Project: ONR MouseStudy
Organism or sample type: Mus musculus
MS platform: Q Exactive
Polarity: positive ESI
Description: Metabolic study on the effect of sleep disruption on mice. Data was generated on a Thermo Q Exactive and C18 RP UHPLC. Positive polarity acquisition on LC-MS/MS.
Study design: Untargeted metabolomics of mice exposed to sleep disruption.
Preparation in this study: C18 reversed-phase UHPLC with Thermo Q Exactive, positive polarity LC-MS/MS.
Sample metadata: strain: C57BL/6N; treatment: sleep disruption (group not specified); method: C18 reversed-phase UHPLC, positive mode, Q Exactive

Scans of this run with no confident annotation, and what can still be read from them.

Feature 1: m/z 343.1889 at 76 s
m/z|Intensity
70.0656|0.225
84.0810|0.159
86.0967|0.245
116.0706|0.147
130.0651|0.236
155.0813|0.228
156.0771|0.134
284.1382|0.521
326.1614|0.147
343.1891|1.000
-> Ion C17H23N6O2+, likely [M+H]+ of C17H22N6O2; structure open. (p = 0.90).
Annotated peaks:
- 70.0656: C4H8N+
- 84.0810: C5H10N+
- 86.0967: C5H12N+
- 116.0706: C5H10NO2+
- 130.0651: C9H8N+
- 155.0813: C7H11N2O2+ (C10H12N4 lost)
- 156.0771: C6H10N3O2+ (C11H13N3 lost)
- 284.1382: C16H18N3O2+ (CH5N3 lost)
- 326.1614: C17H20N5O2+ (NH3 lost)
- 343.1891: precursor
Structure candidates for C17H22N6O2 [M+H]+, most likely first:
- NC(N)=NCCCC1NC(=O)C(Cc2c[nH]c3ccccc23)NC1=O, p=50%
- not listed, p=50%

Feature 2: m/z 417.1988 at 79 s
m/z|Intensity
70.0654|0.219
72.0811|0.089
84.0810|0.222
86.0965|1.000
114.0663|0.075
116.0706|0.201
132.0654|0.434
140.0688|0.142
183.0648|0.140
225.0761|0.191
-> Ion C17H29N4O8+, likely [M+H]+ of C17H28N4O8; structure open. (p = 0.87).
Annotated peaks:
- 70.0654: C4H8N+
- 72.0811: C4H10N+
- 84.0810: C5H10N+
- 86.0965: C5H12N+
- 114.0663: C4H8N3O+
- 116.0706: C5H10NO2+
- 132.0654: C5H10NO3+
- 140.0688: C5H8N4O+•
- 183.0648: C9H11O4+

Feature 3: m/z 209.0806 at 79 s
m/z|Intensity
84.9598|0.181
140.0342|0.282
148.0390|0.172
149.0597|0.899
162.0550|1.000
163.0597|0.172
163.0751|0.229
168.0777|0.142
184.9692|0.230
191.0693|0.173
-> Neutral losses: H2O to 191.0693, CH2O2 to 163.0751, C2H4O2 to 149.0597. By mass alone: 140.0342 C6H6NO3+.

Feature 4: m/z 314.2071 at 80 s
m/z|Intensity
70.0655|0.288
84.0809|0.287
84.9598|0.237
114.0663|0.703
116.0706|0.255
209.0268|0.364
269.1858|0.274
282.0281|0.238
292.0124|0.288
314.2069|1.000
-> Ion C15H28N3O4+, likely [M+H]+ of C15H27N3O4; structure open. (p = 0.83).
Annotated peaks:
- 70.0655: C4H8N+
- 84.0809: C5H10N+
- 114.0663: C4H8N3O+
- 116.0706: C5H10NO2+ (C10H18N2O2 lost)
- 269.1858: C14H25N2O3+ (CH3NO lost)
- 314.2069: precursor
Structure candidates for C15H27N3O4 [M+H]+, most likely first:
- Val-Val-Pro, CC(C)C(N)C(=O)NC(C(=O)N1CCCC1C(=O)O)C(C)C, p=46%
- not listed, p=54%

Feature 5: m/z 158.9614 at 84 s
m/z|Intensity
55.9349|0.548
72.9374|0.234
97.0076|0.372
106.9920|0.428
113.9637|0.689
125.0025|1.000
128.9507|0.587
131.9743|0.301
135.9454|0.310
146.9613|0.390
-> Likely inorganic or metal-containing ion. (p = 0.80)

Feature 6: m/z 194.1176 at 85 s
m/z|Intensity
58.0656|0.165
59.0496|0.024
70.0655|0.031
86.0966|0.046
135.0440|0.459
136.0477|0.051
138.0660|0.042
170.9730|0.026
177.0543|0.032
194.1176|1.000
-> Best ion formula, uncertain: C11H16NO2+. (p = 0.66).
Annotated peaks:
- 58.0656: C3H8N+ (C8H8O2 lost)
- 59.0496: C3H7O+ (C8H9NO lost)
- 70.0655: C4H8N+ (C7H8O2 lost)
- 86.0966: C5H12N+ (C6H4O2 lost)
- 135.0440: C8H7O2+ (C3H9N lost)
- 194.1176: precursor
Structure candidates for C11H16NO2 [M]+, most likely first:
- (3-carboxyphenyl)methyl-trimethylazanium, C[N+](C)(C)Cc1cccc(C(=O)O)c1, p=27%
- (4-carboxyphenyl)methyl-trimethylazanium, C[N+](C)(C)Cc1ccc(C(=O)O)cc1, p=5%
- not listed, p=68%

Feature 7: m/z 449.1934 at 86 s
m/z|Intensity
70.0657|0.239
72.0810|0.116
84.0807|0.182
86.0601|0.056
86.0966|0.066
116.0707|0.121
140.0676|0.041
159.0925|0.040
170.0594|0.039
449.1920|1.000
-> By mass alone: 116.0707 C5H10NO2+, 86.0966 C5H12N+, 86.0601 C4H8NO+, 84.0807 C5H10N+, 72.0810 C4H10N+, 70.0657 C4H8N+. Often a marker: 86.0966 (leucine or isoleucine immonium), 84.0807 (lysine or pipecolate immonium), 70.0657 (proline immonium); isomers are possible.

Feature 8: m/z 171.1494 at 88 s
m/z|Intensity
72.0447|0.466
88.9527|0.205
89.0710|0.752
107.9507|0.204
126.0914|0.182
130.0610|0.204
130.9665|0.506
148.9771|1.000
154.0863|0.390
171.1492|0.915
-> Ion C9H19N2O+, likely [M+H]+ of C9H18N2O; structure open. Much of the strong signal is not assigned to this ion.

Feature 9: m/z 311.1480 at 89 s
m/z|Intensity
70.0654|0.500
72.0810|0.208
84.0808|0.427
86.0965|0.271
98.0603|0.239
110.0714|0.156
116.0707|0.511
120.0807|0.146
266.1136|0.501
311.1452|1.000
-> By mass alone: 120.0807 C8H10N+, 116.0707 C5H10NO2+, 98.0603 C5H8NO+, 86.0965 C5H12N+, 84.0808 C5H10N+, 72.0810 C4H10N+, 70.0654 C4H8N+. Often a marker: 120.0807 (phenylalanine immonium), 86.0965 (leucine or isoleucine immonium), 84.0808 (lysine or pipecolate immonium); isomers are possible.

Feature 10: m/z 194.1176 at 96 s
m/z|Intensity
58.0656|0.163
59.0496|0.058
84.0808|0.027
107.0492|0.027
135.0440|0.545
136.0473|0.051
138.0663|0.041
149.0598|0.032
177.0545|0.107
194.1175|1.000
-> Ion C11H16NO2+, likely [M+H]+ of C11H15NO2; structure open. (p = 0.85).
Annotated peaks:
- 58.0656: C3H8N+ (C8H8O2 lost)
- 59.0496: C3H7O+ (C8H9NO lost)
- 84.0808: C5H10N+ (C6H6O2 lost)
- 107.0492: C7H7O+ (C4H9NO lost)
- 135.0440: C8H7O2+ (C3H9N lost)
- 149.0598: C9H9O2+ (C2H7N lost)
- 194.1175: precursor

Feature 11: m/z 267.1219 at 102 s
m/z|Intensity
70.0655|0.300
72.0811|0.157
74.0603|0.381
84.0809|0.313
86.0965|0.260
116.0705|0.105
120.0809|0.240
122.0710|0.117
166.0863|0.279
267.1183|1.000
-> By mass alone: 120.0809 C8H10N+, 116.0705 C5H10NO2+, 86.0965 C5H12N+, 84.0809 C5H10N+, 74.0603 C3H8NO+, 72.0811 C4H10N+, 70.0655 C4H8N+. Often a marker: 120.0809 (phenylalanine immonium), 86.0965 (leucine or isoleucine immonium), 84.0809 (lysine or pipecolate immonium); isomers are possible.

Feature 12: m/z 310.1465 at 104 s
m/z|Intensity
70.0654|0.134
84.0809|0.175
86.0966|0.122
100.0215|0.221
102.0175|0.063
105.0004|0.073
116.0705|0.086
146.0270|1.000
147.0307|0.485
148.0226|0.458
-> By mass alone: 116.0705 C5H10NO2+, 102.0175 C3H4NO3+, 86.0966 C5H12N+, 84.0809 C5H10N+, 70.0654 C4H8N+. Often a marker: 84.0809 (lysine or pipecolate immonium); isomers are possible.

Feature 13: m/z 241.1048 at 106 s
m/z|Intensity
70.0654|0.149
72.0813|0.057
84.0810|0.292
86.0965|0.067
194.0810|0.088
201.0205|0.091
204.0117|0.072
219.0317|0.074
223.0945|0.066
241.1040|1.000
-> Neutral losses: H2O to 223.0945. By mass alone: 86.0965 C5H12N+, 84.0810 C5H10N+, 72.0813 C4H10N+, 70.0654 C4H8N+. Often a marker: 86.0965 (leucine or isoleucine immonium), 84.0810 (lysine or pipecolate immonium), 70.0654 (proline immonium); isomers are possible.

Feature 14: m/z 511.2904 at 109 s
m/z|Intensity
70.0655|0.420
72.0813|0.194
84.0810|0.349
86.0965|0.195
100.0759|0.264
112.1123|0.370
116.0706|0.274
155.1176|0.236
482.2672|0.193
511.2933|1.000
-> Ion C28H39N4O5+, likely [M+H]+ of C28H38N4O5; structure open. A better scan would help confirm this. (p = 0.87).
Annotated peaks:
- 70.0655: C4H8N+
- 72.0813: C4H10N+
- 84.0810: C5H10N+
- 86.0965: C5H12N+
- 100.0759: C5H10NO+
- 112.1123: C7H14N+
- 116.0706: C5H10NO2+
- 155.1176: C8H15N2O+
- 482.2672: C27H36N3O5+ (CH3N lost)
- 511.2933: precursor
Structure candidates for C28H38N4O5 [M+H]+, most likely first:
- NCCCNCCCCNCCCN(C(=O)C=Cc1ccc(O)cc1)C(=O)C=Cc1ccc(O)c(O)c1, p=19%
- O=C1CC(c2ccc(O)cc2)NCCCNCCCCN(C(=O)C=Cc2ccc(O)c(O)c2)CCCN1 (in silico), p=5%
- not listed, p=76%

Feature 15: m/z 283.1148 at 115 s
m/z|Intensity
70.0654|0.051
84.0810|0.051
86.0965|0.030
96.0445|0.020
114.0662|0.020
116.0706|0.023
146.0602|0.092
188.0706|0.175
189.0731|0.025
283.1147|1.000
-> By mass alone: 116.0706 C5H10NO2+, 86.0965 C5H12N+, 84.0810 C5H10N+, 70.0654 C4H8N+. Often a marker: 86.0965 (leucine or isoleucine immonium), 84.0810 (lysine or pipecolate immonium), 70.0654 (proline immonium); isomers are possible.

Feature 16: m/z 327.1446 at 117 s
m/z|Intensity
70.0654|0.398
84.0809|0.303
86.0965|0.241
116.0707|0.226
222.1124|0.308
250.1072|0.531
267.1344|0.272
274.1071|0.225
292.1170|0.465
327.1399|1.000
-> By mass alone: 116.0707 C5H10NO2+, 86.0965 C5H12N+, 84.0809 C5H10N+, 70.0654 C4H8N+. Often a marker: 86.0965 (leucine or isoleucine immonium), 84.0809 (lysine or pipecolate immonium), 70.0654 (proline immonium); isomers are possible.

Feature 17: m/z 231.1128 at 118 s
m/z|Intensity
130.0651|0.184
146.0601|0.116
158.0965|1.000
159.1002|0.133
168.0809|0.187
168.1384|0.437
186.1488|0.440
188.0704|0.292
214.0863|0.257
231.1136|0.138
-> Likely Tetrahydroharman-3-carboxylic acid, CC1NC(C(=O)O)Cc2c1[nH]c1ccccc21 (C13H14N2O2, [M+H]+). (p = 0.71).
Annotated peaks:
- 130.0651: C9H8N+ indolylmethyl (quinolinium)
- 146.0601: C9H8NO+ (C4H7NO lost)
- 158.0965: C11H12N+ (C2H3NO2 lost)
- 168.0809: C12H10N+ (CH5NO2 lost)
- 188.0704: C11H10NO2+ (C2H5N lost)
- 214.0863: C13H12NO2+ (NH3 lost)
- 231.1136: precursor
Structure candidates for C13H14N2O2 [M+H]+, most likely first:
- Tetrahydroharman-3-carboxylic acid, CC1NC(C(=O)O)Cc2c1[nH]c1ccccc21, p=71%
- not listed, p=29%

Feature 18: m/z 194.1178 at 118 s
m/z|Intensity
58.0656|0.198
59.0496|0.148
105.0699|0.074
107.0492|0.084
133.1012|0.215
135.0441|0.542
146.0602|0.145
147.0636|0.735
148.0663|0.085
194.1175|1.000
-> Ion C11H16NO2+, likely [M+H]+ of C11H15NO2; structure open. (p = 0.85).
Annotated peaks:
- 58.0656: C3H8N+ (C8H8O2 lost)
- 59.0496: C3H7O+ (C8H9NO lost)
- 105.0699: C8H9+ (C3H7NO2 lost)
- 107.0492: C7H7O+ (C4H9NO lost)
- 133.1012: C10H13+ (CH3NO2 lost)
- 135.0441: C8H7O2+ (C3H9N lost)
- 146.0602: C9H8NO+ (C2H8O lost)
- 194.1175: precursor

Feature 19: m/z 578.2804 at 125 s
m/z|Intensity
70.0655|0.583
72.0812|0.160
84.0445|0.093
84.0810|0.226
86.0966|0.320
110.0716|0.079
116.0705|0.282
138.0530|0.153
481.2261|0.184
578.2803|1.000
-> Ion C25H41N5NaO9+, likely [M+Na]+ of C25H41N5O9; structure open. A better scan would help confirm this. (p = 0.83).
Annotated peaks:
- 70.0655: C4H8N+
- 72.0812: C4H10N+
- 84.0445: C4H6NO+
- 84.0810: C5H10N+
- 86.0966: C5H12N+
- 110.0716: C5H8N3+
- 116.0705: C5H10NO2+
- 138.0530: C5H9NNaO2+
- 578.2803: precursor

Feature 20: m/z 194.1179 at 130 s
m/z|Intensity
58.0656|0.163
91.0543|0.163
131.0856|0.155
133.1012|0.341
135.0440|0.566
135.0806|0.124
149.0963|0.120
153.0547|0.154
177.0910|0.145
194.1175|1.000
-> Ion C11H16NO2+, likely [M+H]+ of C11H15NO2; structure open. (p = 0.82).
Annotated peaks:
- 58.0656: C3H8N+ (C8H8O2 lost)
- 91.0543: C7H7+ (C4H9NO2 lost)
- 131.0856: C10H11+ (CH5NO2 lost)
- 133.1012: C10H13+ (CH3NO2 lost)
- 135.0440: C8H7O2+ (C3H9N lost)
- 135.0806: C9H11O+ (C2H5NO lost)
- 149.0963: C10H13O+ (CH3NO lost)
- 177.0910: C11H13O2+ (NH3 lost)
- 194.1175: precursor
Structure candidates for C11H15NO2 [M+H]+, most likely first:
- 1,3-Benzodioxolylbutanamine, CCC(N)Cc1ccc2c(c1)OCO2, p=6%
- 3,4-Methylenedioxy-N-methylamphetamine (MDMA), CNC(C)Cc1ccc2c(c1)OCO2, p=4%
- not listed, p=90%

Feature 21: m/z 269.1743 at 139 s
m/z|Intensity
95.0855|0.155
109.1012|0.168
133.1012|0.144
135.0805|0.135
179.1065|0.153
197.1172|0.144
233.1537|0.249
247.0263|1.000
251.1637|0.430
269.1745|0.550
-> Ion C15H25O4+, likely [M+H]+ of C15H24O4; structure open. (p = 0.81).
Annotated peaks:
- 95.0855: C7H11+ (C8H14O4 lost)
- 109.1012: C8H13+ (C7H12O4 lost)
- 133.1012: C10H13+ (C5H12O4 lost)
- 135.0805: C9H11O+ (C6H14O3 lost)
- 179.1065: C11H15O2+ (C4H10O2 lost)
- 197.1172: C11H17O3+ (C4H8O lost)
- 233.1537: C15H21O2+ (2 H2O lost)
- 251.1637: C15H23O3+ (H2O lost)
- 269.1745: precursor

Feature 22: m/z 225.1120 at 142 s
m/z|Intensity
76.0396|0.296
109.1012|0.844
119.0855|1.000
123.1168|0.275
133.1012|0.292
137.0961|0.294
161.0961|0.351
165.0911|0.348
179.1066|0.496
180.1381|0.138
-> Ion C12H17O4+, likely [M+H]+ of C12H16O4; structure open. (p = 0.85).
Annotated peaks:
- 109.1012: C8H13+ (C4H4O4 lost)
- 119.0855: C9H11+ (C3H6O4 lost)
- 123.1168: C9H15+ (C3H2O4 lost)
- 133.1012: C10H13+ (C2H4O4 lost)
- 137.0961: C9H13O+ (C3H4O3 lost)
- 161.0961: C11H13O+ (CH2O2 + H2O lost)
- 165.0911: C10H13O2+ (C2H4O2 lost)
- 179.1066: C11H15O2+ (CH2O2 lost)

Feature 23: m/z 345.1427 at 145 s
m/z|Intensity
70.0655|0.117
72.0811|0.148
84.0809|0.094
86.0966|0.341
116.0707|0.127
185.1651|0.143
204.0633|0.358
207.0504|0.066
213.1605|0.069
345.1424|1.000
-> Ion C16H22N2NaO5+, likely [M+Na]+ of C16H22N2O5; structure open. (p = 0.77).
Annotated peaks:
- 70.0655: C4H8N+
- 72.0811: C4H10N+
- 84.0809: C5H10N+
- 86.0966: C5H12N+
- 116.0707: C5H10NO2+
- 204.0633: C9H11NNaO3+ (C7H11NO2 lost)
- 207.0504: C8H10NNaO4+•
- 345.1424: precursor

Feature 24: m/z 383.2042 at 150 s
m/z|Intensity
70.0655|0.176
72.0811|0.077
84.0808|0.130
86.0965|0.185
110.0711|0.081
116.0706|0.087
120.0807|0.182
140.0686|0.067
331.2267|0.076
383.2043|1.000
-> By mass alone: 120.0807 C8H10N+, 116.0706 C5H10NO2+, 86.0965 C5H12N+, 84.0808 C5H10N+, 72.0811 C4H10N+, 70.0655 C4H8N+. Often a marker: 120.0807 (phenylalanine immonium), 86.0965 (leucine or isoleucine immonium), 84.0808 (lysine or pipecolate immonium); isomers are possible. Formula candidates: C14H32N4O6P+ 0.14.

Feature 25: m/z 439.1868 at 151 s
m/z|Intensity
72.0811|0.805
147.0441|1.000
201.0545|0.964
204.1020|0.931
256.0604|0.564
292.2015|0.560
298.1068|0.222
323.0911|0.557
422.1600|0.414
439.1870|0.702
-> Ion C24H27N2O6+, likely [M+H]+ of C24H26N2O6; structure open. A better scan would help confirm this. (p = 0.75).
Annotated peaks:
- 72.0811: C4H10N+
- 147.0441: C9H7O2+
- 201.0545: C12H9O3+
- 204.1020: C12H14NO2+
- 256.0604: C14H10NO4+ (C10H17NO2 lost)
- 298.1068: C17H16NO4+ (C7H11NO2 lost)
- 323.0911: C19H15O5+ (C5H12N2O lost)
- 422.1600: C24H24NO6+ (NH3 lost)
- 439.1870: precursor

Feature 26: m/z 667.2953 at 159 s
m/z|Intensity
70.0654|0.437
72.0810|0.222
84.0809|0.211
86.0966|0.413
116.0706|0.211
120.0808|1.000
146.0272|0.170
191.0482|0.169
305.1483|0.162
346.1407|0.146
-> Best ion formula, uncertain: C34H43N4O10+. A better scan would help confirm this. (p = 0.66).
Annotated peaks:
- 70.0654: C4H8N+
- 72.0810: C4H10N+
- 84.0809: C5H10N+
- 86.0966: C5H12N+
- 116.0706: C5H10NO2+
- 120.0808: C8H10N+
- 305.1483: C16H21N2O4+
- 346.1407: C17H20N3O5+
Structure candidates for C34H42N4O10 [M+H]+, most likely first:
- Cc1c(C=O)[nH]c(Cc2[nH]c3c(c2C)C(=O)C(C(=O)O)C3c2[nH]c(CC3NC(=O)C(C(O)CO)C3C)c(C)c2CCC(=O)O)c1CCO (in silico), p=7%
- COC(=O)C1C(=O)C2=C(C)C(CC3NC(=O)C(C)=C3CCO)=NC2C1c1[nH]c(CC2NC(=O)C(C(O)CO)=C2C)c(C)c1CCC(=O)O, p=3%
- not listed, p=90%

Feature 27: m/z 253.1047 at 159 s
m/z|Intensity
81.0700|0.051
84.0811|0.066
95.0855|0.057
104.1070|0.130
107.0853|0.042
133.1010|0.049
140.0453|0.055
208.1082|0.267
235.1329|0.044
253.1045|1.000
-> By mass alone: 107.0853 C8H11+, 104.1070 C5H14NO+, 95.0855 C7H11+, 84.0811 C5H10N+, 81.0700 C6H9+. Often a marker: 104.1070 (choline), 84.0811 (lysine or pipecolate immonium); isomers are possible.

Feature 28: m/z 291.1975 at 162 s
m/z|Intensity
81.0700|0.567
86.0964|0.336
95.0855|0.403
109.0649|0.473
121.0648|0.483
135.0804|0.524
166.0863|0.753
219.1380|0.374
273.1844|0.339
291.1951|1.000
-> By mass alone: 86.0964 C5H12N+, 81.0700 C6H9+. Often a marker: 86.0964 (leucine or isoleucine immonium); isomers are possible.

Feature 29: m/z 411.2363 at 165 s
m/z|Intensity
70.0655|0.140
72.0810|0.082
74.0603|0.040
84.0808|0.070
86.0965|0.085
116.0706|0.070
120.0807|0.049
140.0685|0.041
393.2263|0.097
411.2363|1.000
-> Neutral losses: H2O to 393.2263. By mass alone: 120.0807 C8H10N+, 116.0706 C5H10NO2+, 86.0965 C5H12N+, 84.0808 C5H10N+, 74.0603 C3H8NO+, 72.0810 C4H10N+, 70.0655 C4H8N+. Often a marker: 120.0807 (phenylalanine immonium), 86.0965 (leucine or isoleucine immonium), 84.0808 (lysine or pipecolate immonium); isomers are possible.

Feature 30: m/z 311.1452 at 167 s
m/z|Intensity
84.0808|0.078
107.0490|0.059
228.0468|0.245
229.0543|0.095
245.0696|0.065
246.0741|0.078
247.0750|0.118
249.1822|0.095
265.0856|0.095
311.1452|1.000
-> By mass alone: 84.0808 C5H10N+. Often a marker: 84.0808 (lysine or pipecolate immonium); isomers are possible.

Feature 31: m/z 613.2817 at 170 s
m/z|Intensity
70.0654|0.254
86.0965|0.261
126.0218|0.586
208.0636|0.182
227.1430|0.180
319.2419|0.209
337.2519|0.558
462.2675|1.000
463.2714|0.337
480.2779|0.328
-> Tentatively 3-Sulfocholyltaurine, CC(CCC(=O)NCCS(=O)(=O)O)C1CCC2C3C(O)CC4CC(OS(=O)(=O)O)CCC4(C)C3CC(O)C12C or a related isomer (C26H45NO10S2, [M+NH4]+). Likely class: Steroids and steroid derivatives. (p = 0.52).
Annotated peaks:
- 70.0654: C4H8N+
- 86.0965: C5H12N+
- 126.0218: C2H8NO3S+
- 208.0636: C7H14NO4S+
- 227.1430: C16H19O+
- 462.2675: C22H40NO9+ (C4H9NOS2 lost)
- 480.2779: C22H42NO10+ (C4H7NS2 lost)
Structure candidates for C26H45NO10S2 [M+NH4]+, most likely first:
- 3-Sulfocholyltaurine, CC(CCC(=O)NCCS(=O)(=O)O)C1CCC2C3C(O)CC4CC(OS(=O)(=O)O)CCC4(C)C3CC(O)C12C, p=28%
- CC(CCC(=O)NCCS(=O)(=O)O)C1CCC2C3C(OS(=O)(=O)O)CC4CC(O)CCC4(C)C3CC(O)C12C, p=14%
- CC(CCC(=O)NCCS(=O)(=O)O)C1CCC2C3C(O)CC4CC(O)CCC4(C)C3CC(OS(=O)(=O)O)C12C (in silico), p=3%
- not listed, p=55%

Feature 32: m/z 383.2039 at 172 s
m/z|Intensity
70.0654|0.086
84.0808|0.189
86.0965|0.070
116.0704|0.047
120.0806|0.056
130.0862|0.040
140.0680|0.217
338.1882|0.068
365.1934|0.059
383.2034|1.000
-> Neutral losses: H2O to 365.1934. By mass alone: 120.0806 C8H10N+, 116.0704 C5H10NO2+, 86.0965 C5H12N+, 84.0808 C5H10N+, 70.0654 C4H8N+. Often a marker: 120.0806 (phenylalanine immonium), 86.0965 (leucine or isoleucine immonium), 84.0808 (lysine or pipecolate immonium); isomers are possible.

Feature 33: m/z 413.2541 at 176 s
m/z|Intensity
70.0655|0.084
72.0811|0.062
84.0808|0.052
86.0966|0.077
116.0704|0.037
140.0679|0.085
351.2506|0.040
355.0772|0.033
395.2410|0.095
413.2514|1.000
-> By mass alone: 116.0704 C5H10NO2+, 86.0966 C5H12N+, 84.0808 C5H10N+, 72.0811 C4H10N+, 70.0655 C4H8N+. Often a marker: 86.0966 (leucine or isoleucine immonium), 84.0808 (lysine or pipecolate immonium), 70.0655 (proline immonium); isomers are possible.

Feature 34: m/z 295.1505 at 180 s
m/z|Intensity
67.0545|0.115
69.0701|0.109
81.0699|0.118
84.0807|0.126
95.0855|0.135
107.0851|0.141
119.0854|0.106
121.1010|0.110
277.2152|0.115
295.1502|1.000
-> By mass alone: 119.0854 C9H11+, 107.0851 C8H11+, 95.0855 C7H11+, 84.0807 C5H10N+, 81.0699 C6H9+, 69.0701 C5H9+, 67.0545 C5H7+. Often a marker: 84.0807 (lysine or pipecolate immonium); isomers are possible. Formula candidates: C11H23N2O7+ 0.15.
